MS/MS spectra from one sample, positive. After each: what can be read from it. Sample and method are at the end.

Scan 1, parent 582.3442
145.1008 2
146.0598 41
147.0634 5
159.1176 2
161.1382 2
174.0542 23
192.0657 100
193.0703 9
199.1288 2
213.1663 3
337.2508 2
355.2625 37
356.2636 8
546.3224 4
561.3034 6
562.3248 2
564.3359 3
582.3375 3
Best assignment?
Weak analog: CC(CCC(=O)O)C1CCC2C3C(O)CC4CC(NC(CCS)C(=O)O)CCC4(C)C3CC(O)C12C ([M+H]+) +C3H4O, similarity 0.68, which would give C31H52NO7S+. Elutes at 6.7 min.

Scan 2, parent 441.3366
109.1020 9 C8H13+
121.1005 14 C9H13+
149.1330 9 C11H17+
159.1163 9 C12H15+
163.1482 10 C12H19+
175.1473 8 C13H19+
177.1638 17 C13H21+
187.1474 14 C14H19+
189.1645 16 C14H21+
191.1784 15 C14H23+
203.1796 14 C15H23+
229.1609 8
233.1525 8 C15H21O2+
395.3315 21 C28H43O+ loss of CH2O2
423.3266 57 C29H43O2+ loss of H2O
424.3282 19
439.3575 13
441.3368 100 precursor
Annotation?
Likely formula C29H44O3 ([M+H]+, ion C29H45O3+). Elutes at 6.7 min.
Structure candidates for C29H44O3 [M+H]+, most likely first: 1-Norbetulonic acid, C=C(C)C1CCC2(C(=O)O)CCC3(C)C(CCC4C5(C)CC(=O)C(C)(C)C5CCC43C)C12 (8%); Akebonic Acid, C=C1CCC2(C(=O)O)CCC3(C)C(=CCC4C5(C)CCC(O)C(C)(C)C5CCC43C)C2C1 (4%); none of these (88%)

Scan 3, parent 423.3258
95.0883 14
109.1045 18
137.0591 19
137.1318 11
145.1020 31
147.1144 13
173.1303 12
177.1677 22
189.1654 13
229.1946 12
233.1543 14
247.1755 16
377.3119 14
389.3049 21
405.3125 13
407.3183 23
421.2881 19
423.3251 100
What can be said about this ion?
Ion formula C29H43O2+; adduct and structure open. A better scan would help confirm this. Elutes at 6.7 min.

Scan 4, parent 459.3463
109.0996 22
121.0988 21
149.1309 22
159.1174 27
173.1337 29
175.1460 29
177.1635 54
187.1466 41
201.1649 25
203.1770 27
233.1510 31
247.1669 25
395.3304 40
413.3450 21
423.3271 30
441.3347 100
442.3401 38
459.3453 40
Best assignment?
Ion formula C29H47O4+; adduct and structure open. Another ion of the same compound would help confirm this. Elutes at 6.7 min.

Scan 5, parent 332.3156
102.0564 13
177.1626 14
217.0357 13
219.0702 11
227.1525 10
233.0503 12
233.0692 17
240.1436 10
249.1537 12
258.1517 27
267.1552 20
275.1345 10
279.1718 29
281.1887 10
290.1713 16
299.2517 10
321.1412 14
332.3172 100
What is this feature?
Ion formula probably C19H42NO3+. A better scan would help confirm this. Much of the strong signal is not assigned to this ion. Elutes at 6.7 min.

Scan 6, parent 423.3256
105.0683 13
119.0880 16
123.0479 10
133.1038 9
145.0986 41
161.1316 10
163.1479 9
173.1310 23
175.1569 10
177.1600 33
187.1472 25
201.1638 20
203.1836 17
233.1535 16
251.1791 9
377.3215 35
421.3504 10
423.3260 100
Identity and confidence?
Ion formula C29H43O2+; adduct and structure open. Elutes at 6.7 min.

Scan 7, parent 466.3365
81.0687 8
92.0525 15 C3H10NS+
145.1044 9 C8H17S+
159.1167 10 C12H15+
175.1497 10
177.1656 9
205.1561 8
213.1639 8 C16H21+
247.1775 8
321.2570 10 C24H33+
339.2701 18 C21H39OS+
378.3559 8
430.3125 100 C27H44NOS+ loss of 2 H2O
431.3239 15
433.3157 10
446.3129 11
448.3257 31 C27H46NO2S+ loss of H2O
466.3363 38 precursor
Which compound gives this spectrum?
Tentatively CSCCNC(=O)CCC(C)C1CCC2C3CCC4CC(O)CCC4(C)C3CC(O)C12C or a related isomer (C27H47NO3S, [M+H]+). A better scan would help confirm this. Elutes at 6.8 min.
Structure candidates for C27H47NO3S [M+H]+, most likely first: CSCCNC(=O)CCC(C)C1CCC2C3CCC4CC(O)CCC4(C)C3CC(O)C12C (37%); CSCCNC(=O)CCC(C)C1CCC2C3C(O)CC4CC(O)CCC4(C)C3CCC12C (19%); none of these (44%)

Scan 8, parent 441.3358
119.0852 12 C9H11+
135.1162 10 C10H15+
145.1015 12 C11H13+
147.1177 11 C11H15+
159.1160 10 C12H15+
175.1474 15 C13H19+
177.1646 21 C13H21+
187.1472 16 C14H19+
189.1631 17 C14H21+
191.1797 10 C14H23+
201.1619 13
219.1376 10 C14H19O2+
395.3332 20
405.3139 10 C29H41O+ loss of 2 H2O
423.3266 67 C29H43O2+ loss of H2O
424.3311 20
439.3585 15
441.3358 100 precursor
What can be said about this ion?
Likely formula C29H44O3 ([M+H]+, ion C29H45O3+). Elutes at 6.8 min.
Structure candidates for C29H44O3 [M+H]+, most likely first: Akebonic Acid, C=C1CCC2(C(=O)O)CCC3(C)C(=CCC4C5(C)CCC(O)C(C)(C)C5CCC43C)C2C1 (8%); 1-Norbetulonic acid, C=C(C)C1CCC2(C(=O)O)CCC3(C)C(CCC4C5(C)CC(=O)C(C)(C)C5CCC43C)C12 (7%); none of these (85%)

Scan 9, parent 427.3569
119.0858 12 C9H11+
159.1154 11
161.1312 13
173.1324 9 C13H17+
177.1640 15 C13H21+
187.1491 9
191.1786 14 C14H23+
193.1597 13
201.1636 21 C15H21+
203.1761 9
215.1803 17
219.1746 34 C15H23O+
233.1901 20 C16H25O+
409.3461 51 C29H45O+ loss of H2O
410.3409 10
425.2312 13
425.3383 9
427.3556 100 precursor
Best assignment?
Likely formula C29H46O2 ([M+H]+, ion C29H47O2+). Elutes at 6.8 min.

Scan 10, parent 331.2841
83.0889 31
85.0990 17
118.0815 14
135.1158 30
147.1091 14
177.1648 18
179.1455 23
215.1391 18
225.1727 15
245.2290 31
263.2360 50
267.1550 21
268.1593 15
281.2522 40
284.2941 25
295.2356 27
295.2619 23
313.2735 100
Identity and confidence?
Ion formula C19H39O4+; adduct and structure open. Much of the strong signal is not assigned to this ion. Elutes at 6.8 min.

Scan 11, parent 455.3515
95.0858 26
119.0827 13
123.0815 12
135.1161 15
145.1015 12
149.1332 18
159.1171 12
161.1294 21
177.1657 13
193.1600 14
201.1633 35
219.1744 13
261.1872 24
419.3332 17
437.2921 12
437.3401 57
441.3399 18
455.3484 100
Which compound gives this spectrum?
Mass differences fit H2O to 437.3401. Fragments with one fitting formula: 159.1171 C12H15+, 145.1015 C11H13+, 135.1161 C10H15+, 95.0858 C7H11+. Elutes at 6.8 min.

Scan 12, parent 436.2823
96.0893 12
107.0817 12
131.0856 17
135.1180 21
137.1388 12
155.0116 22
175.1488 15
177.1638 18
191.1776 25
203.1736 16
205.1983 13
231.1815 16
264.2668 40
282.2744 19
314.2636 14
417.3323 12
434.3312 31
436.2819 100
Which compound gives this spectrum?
Fragments with one fitting formula: 131.0856 C10H11+, 107.0817 C3H11N2O2+. Elutes at 6.8 min.

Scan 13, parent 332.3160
83.0854 1
88.0766 2 C4H10NO+
118.0873 2
122.0806 4 C4H12NO3+
125.1368 1
217.2014 1
263.2387 1
264.2468 1
270.2813 1
281.2518 1
284.2943 20 C18H38NO+ loss of CH4O2
285.2995 2
286.3003 1
313.2749 2
314.2788 1
314.3017 1
330.2986 2
332.3152 100 precursor
What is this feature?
Ion formula probably C19H42NO3+. A better scan would help confirm this. Elutes at 6.8 min.

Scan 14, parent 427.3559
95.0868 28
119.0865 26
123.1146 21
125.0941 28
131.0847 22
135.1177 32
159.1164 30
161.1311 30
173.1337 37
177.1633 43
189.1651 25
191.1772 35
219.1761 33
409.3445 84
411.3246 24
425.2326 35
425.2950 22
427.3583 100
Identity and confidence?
Ion formula C29H47O2+; adduct and structure open. Elutes at 6.8 min.

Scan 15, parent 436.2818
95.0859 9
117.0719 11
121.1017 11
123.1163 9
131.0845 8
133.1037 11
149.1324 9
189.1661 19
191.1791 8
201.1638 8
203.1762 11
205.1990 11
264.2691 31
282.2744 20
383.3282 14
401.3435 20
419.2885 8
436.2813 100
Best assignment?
Fragments with one fitting formula: 149.1324 C11H17+, 123.1163 C9H15+, 121.1017 C9H13+, 95.0859 C7H11+. Elutes at 6.8 min.

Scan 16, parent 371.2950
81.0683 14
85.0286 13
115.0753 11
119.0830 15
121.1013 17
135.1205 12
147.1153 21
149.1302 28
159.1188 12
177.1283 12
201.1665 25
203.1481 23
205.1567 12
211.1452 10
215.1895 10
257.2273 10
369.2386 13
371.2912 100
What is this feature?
Fragments with one fitting formula: 121.1013 C9H13+, 115.0753 C6H11O2+, 85.0286 C4H5O2+. Elutes at 6.8 min.

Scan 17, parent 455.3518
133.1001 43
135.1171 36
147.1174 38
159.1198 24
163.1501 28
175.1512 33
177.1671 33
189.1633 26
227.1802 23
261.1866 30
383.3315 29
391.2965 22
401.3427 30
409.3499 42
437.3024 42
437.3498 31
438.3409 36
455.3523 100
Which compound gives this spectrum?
Ion formula C30H47O3+; adduct and structure open. Elutes at 6.8 min.

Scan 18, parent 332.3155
88.0748 1
118.0864 1 C5H12NO2+
122.0817 3 C4H12NO3+
135.1286 1
149.0598 1
177.1625 1
249.1908 1
258.1573 1
278.6979 1
282.2131 1
284.2952 15 C18H38NO+ loss of CH4O2
285.3000 2
312.2929 1
314.2374 1
314.2966 1
315.2549 1
330.2986 5
332.3158 100 precursor
Annotation?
Ion formula probably C19H42NO3+. A better scan would help confirm this. Elutes at 6.9 min.

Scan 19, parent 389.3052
81.0705 6 C6H9+
115.0772 4
135.1146 6
147.1158 6 C11H15+
151.1099 4
161.1332 19 C12H17+
175.1492 7
183.1422 5
189.1588 4
203.1772 5
209.1522 4
217.1954 4
221.1568 3
235.1679 12
261.1886 5
289.2179 4
371.2944 100 C25H39O2+ loss of H2O
372.2982 25
Which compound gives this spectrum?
Likely formula C25H40O3 ([M+H]+, ion C25H41O3+). A better scan would help confirm this. Elutes at 6.9 min.

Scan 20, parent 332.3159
86.0613 1
97.1015 1 C7H13+
109.1069 1
118.0872 1
122.0805 4 C4H12NO3+
176.0806 1
216.1195 1
249.1561 1
281.2106 2
282.2749 1
284.2947 16 C18H38NO+ loss of CH4O2
285.2954 3
296.1746 1
298.1755 1
298.6813 1
314.3038 2 C19H40NO2+ loss of H2O
330.3007 6
332.3166 100 precursor
What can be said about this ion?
Ion formula probably C19H42NO3+. A better scan would help confirm this. Elutes at 6.9 min.

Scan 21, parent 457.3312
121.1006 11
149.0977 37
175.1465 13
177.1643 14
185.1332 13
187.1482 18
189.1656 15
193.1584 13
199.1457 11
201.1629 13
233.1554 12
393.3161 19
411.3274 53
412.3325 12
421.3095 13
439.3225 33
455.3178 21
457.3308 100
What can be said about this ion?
Likely formula C29H44O4 ([M+H]+, ion C29H45O4+). Elutes at 6.9 min.

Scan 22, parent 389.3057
95.0877 10
119.0849 5 C9H11+
129.0937 6
133.0992 6
149.1323 5 C11H17+
151.1089 5
159.1151 8
161.1359 10
175.1472 5 C13H19+
183.1409 8
189.1689 6
201.1607 5
203.1810 6
209.1537 8 C13H21O2+
235.1665 5
339.2693 5 C24H35O+ loss of CH6O2
371.2952 100 C25H39O2+ loss of H2O
372.2967 19
Which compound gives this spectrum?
Ion formula probably C25H41O3+. A better scan would help confirm this. Elutes at 6.9 min.

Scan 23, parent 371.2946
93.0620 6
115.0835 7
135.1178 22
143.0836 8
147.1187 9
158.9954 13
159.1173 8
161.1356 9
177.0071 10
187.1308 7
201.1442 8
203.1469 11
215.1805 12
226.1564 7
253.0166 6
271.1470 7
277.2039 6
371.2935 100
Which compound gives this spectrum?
Ion formula probably C25H39O2+. Elutes at 6.9 min.

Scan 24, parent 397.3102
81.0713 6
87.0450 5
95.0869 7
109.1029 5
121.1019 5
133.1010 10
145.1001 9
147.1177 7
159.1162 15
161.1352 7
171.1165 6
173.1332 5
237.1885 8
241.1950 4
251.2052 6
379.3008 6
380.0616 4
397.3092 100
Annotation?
Ion formula C27H41O2+; adduct and structure open. Elutes at 6.9 min.

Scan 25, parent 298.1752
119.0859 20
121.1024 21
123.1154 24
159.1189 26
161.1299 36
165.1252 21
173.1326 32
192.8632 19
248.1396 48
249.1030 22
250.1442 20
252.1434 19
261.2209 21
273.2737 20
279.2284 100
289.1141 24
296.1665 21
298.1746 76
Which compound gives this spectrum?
Fragments with one fitting formula: 119.0859 C9H11+. Elutes at 6.9 min.

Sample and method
Sample origin: Mus musculus
Acquired on: Bruker impact HD (Q-TOF)
Preparation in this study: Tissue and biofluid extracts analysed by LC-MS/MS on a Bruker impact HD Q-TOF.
Time: embryonic day 17.5
Treatment: saline (vehicle control)
Title: Maternal and fetal metabolites during MIA (mouse) E17.5
Tags: Microbiome, pregnancy, fetomaternal
